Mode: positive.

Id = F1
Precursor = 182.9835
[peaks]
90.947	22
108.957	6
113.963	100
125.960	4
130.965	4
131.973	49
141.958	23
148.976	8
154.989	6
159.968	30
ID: Reads as inorganic or metal-containing ion. Estimated probability 0.80. Elutes at 5.1 min.

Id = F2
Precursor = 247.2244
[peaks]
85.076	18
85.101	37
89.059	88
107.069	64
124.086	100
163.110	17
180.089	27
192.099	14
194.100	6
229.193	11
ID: Tentative composition C14H31O3+. This ion alone may not settle the call. Estimated probability 0.84. Elutes at 5.1 min.
Annotated peaks: 85.101 C6H13+ | 107.069 C4H11O3+

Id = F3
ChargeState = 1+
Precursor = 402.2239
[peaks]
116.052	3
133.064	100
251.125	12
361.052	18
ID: Likely formula C23H28O5 ([M+NH4]+, ion C23H32NO5+). Likely class: Benzene and substituted derivatives. A better scan would help confirm this. Estimated probability 0.91. Elutes at 5.1 min.
Annotated peaks: 133.064 C9H9O+ | 251.125 C14H19O4+
Ranked candidates for C23H28O5 [M+NH4]+: C=C(C)C(=O)OCCOc1ccc(C(C)(C)c2ccc(OCCO)cc2)cc1 (in silico): 0.18 | none of these: 0.82

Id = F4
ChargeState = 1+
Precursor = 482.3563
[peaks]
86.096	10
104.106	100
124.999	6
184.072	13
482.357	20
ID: Likely the lipid LPC O-16:0 (C24H52NO6P, [M+H]+). Estimated probability 0.84. Elutes at 5.1 min.
Annotated peaks: 86.096 C5H12N+ | 104.106 C5H14NO+ | 124.999 C2H6O4P+ | 184.072 C5H15NO4P+ | 482.357 C24H53NO6P+ precursor

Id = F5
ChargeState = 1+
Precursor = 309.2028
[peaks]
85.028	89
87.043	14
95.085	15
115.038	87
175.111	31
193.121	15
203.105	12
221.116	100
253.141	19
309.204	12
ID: Likely formula C18H28O4 ([M+H]+, ion C18H29O4+). Estimated probability 0.82. Elutes at 5.2 min.
Annotated peaks: 85.028 C4H5O2+ | 87.043 C4H7O2+ | 95.085 C7H11+ | 115.038 C5H7O3+ | 175.111 C12H15O+ | 193.121 C12H17O2+ | 221.116 C13H17O3+ | 253.141 C14H21O4+ | 309.204 C18H29O4+ precursor

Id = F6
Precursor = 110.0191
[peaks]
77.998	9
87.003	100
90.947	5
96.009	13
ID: Probably not a sample metabolite as such: magnesium adduct ion, MgC2H4N3O+. Estimated probability 0.92. Elutes at 5.2 min.

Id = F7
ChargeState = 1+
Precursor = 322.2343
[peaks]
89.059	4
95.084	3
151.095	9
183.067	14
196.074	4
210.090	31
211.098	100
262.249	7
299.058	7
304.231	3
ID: Tentative composition C19H32NO3+. A better scan would help confirm this. Much of the strong signal is not assigned to this ion. Elutes at 5.2 min.

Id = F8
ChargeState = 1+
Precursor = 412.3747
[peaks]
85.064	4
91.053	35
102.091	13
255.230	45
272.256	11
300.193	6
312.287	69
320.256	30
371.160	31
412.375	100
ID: Likely formula C25H49NO3 ([M+H]+, ion C25H50NO3+). Likely class: Fatty Acyls. A better scan would help confirm this. Estimated probability 0.82. Elutes at 5.2 min.
Annotated peaks: 85.064 C5H9O+ | 91.053 C7H7+ | 102.091 C5H12NO+ | 255.230 C16H31O2+ | 272.256 C16H34NO2+ | 312.287 C19H38NO2+ | 412.375 C25H50NO3+ precursor
Ranked candidates for C25H49NO3 [M+H]+: CCCCCCCCCCCCCC(=O)OCCN1C(C)(C)CC(O)CC1(C)C (in silico): 0.15 | none of these: 0.85

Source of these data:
Species: Homo sapiens
MS platform: Q Exactive
Clinical group: no disease reported
Material: tooth powder
Extract: methanol-water (1:1)
Method: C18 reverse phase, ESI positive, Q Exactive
Project: phase2 1000 teeth
Keywords: Teeth, Stains
Repository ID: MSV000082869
